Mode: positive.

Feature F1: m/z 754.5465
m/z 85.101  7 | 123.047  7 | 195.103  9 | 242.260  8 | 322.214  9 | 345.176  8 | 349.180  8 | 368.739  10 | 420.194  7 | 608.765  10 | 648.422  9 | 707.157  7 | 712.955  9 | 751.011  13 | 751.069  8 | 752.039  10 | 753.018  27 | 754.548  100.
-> By mass alone: 85.101 C6H13+. Retention 10.0 min.

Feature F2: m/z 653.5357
m/z 161.132  5 [C12H17+] | 245.227  7 [C18H29+] | 261.219  11 | 263.235  8 | 335.261  6 | 337.274  78 [C21H37O3+] | 338.278  16 | 339.288  14 [C21H39O3+] | 355.283  6 [C21H39O4+] | 599.501  33 [C39H67O4+ (loss of 3 H2O)] | 600.506  21 | 601.507  9 | 617.513  100 [C39H69O5+ (loss of 2 H2O)] | 618.515  57 | 619.521  13 | 635.524  9 [C39H71O6+ (loss of H2O)] | 651.427  6 | 651.470  5.
-> Ion formula probably C39H73O7+. Retention 8.2 min.

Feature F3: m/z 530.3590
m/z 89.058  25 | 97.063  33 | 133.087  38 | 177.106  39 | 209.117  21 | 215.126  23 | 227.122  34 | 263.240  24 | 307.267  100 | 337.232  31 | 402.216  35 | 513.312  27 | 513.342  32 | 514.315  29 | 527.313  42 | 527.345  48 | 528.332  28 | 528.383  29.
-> Unknown. Retention 5.7 min.

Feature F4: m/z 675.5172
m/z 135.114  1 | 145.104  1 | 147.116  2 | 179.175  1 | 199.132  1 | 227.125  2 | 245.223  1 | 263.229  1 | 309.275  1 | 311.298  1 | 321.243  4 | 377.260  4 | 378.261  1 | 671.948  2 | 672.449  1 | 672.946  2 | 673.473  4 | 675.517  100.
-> Ion formula C39H72NaO7+; adduct and structure open. Another ion of the same compound would help confirm this. Retention 8.1 min.

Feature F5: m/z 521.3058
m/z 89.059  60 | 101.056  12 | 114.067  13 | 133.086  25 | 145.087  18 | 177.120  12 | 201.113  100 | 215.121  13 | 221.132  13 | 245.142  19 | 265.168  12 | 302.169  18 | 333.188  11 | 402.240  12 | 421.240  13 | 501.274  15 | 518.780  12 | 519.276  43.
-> By mass alone: 133.086 C6H13O3+, 89.059 C4H9O2+. Retention 3.7 min.
